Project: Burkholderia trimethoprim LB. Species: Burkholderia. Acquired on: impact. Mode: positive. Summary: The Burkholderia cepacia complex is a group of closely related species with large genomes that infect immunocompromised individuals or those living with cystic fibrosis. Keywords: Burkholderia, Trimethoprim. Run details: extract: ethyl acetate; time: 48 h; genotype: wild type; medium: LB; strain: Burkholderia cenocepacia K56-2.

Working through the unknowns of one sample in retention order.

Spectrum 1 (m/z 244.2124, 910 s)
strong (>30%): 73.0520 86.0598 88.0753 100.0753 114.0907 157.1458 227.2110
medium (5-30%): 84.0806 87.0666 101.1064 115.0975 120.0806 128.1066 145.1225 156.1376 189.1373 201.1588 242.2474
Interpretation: Fragments with one fitting formula: 115.0975 C4H11N4+, 101.1064 C5H13N2+. Formula: undetermined. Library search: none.

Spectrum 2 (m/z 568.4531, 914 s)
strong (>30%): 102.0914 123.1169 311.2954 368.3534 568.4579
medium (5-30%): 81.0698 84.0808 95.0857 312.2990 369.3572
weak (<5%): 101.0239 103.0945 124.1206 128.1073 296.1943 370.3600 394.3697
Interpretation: Best ion formula, uncertain: C33H62NO6+. A better scan would help confirm this.

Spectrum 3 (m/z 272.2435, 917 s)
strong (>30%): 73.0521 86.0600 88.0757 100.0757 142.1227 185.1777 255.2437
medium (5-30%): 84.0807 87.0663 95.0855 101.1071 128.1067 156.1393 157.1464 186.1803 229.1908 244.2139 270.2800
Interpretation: Fragments with one fitting formula: 101.1071 C5H13N2+. Formula: undetermined. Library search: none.

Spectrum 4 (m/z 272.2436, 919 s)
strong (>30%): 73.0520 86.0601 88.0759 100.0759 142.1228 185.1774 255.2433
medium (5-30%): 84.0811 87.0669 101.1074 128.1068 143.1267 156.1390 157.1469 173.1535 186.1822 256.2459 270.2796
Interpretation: Fragments with one fitting formula: 101.1074 C5H13N2+. Formula: undetermined. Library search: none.

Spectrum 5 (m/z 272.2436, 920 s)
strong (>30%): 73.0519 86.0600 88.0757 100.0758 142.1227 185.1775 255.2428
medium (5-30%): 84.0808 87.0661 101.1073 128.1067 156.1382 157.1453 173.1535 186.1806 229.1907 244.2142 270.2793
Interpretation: Fragments with one fitting formula: 101.1073 C5H13N2+. Formula: undetermined. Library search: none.

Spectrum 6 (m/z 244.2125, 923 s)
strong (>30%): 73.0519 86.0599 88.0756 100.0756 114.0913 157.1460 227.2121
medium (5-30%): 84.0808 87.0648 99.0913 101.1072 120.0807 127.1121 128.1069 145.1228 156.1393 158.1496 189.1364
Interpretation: Fragments with one fitting formula: 101.1072 C5H13N2+, 99.0913 C5H11N2+. Formula: undetermined. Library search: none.

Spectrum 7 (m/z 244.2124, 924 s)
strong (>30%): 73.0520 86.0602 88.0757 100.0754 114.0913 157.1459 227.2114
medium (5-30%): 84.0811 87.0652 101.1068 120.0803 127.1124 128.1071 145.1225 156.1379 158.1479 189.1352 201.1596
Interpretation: Fragments with one fitting formula: 101.1068 C5H13N2+. Formula: undetermined. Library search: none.

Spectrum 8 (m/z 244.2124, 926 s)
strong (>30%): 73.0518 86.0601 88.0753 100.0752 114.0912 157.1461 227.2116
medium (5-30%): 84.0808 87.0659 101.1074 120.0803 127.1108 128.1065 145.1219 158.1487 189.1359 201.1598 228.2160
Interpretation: Fragments with one fitting formula: 101.1074 C5H13N2+. Formula: undetermined. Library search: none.

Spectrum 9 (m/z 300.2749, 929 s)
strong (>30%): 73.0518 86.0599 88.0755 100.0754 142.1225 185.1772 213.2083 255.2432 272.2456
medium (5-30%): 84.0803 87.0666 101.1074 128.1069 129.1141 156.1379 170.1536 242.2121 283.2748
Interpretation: Precursor loses C2H4 to 272.2456. Fragments with one fitting formula: 101.1074 C5H13N2+, 100.0754 C5H10NO+, 88.0755 C4H10NO+, 86.0599 C4H8NO+, 84.0803 C5H10N+. Commonly read as 84.0803 (lysine or pipecolate immonium), though other structures fit. Formula: undetermined. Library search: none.

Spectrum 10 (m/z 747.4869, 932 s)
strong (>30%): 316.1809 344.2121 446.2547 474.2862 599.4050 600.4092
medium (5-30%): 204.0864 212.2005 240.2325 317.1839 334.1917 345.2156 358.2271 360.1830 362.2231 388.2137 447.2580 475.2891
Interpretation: Tentative formulas, best first: C38H72N2O10P+ (score 0.08, explains 100%). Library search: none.

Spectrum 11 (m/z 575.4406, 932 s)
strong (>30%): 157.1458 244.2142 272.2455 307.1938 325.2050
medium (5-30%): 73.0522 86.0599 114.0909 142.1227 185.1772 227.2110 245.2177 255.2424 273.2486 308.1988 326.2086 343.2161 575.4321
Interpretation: Fragments with one fitting formula: 142.1227 C8H16NO+, 86.0599 C4H8NO+. Formula: undetermined. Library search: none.

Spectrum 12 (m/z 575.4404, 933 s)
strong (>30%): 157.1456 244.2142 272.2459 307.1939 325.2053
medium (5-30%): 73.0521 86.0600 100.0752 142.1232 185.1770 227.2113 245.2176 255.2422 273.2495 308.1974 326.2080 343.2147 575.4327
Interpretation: Fragments with one fitting formula: 86.0600 C4H8NO+. Formula: undetermined. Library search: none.

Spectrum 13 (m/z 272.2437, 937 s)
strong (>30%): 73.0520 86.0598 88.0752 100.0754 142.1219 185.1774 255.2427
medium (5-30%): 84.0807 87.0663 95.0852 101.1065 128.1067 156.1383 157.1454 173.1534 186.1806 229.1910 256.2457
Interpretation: Fragments with one fitting formula: 101.1065 C5H13N2+. Formula: undetermined. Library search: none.

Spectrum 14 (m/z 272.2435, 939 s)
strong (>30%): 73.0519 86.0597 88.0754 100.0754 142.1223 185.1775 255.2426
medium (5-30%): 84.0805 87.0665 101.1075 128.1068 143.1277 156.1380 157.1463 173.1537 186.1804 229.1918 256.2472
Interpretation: Fragments with one fitting formula: 101.1075 C5H13N2+. Formula: undetermined. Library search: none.

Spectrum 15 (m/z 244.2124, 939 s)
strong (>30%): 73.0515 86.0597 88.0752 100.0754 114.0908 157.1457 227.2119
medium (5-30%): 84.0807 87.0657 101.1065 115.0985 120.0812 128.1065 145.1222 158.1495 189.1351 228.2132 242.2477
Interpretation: Fragments with one fitting formula: 101.1065 C5H13N2+. Formula: undetermined. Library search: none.
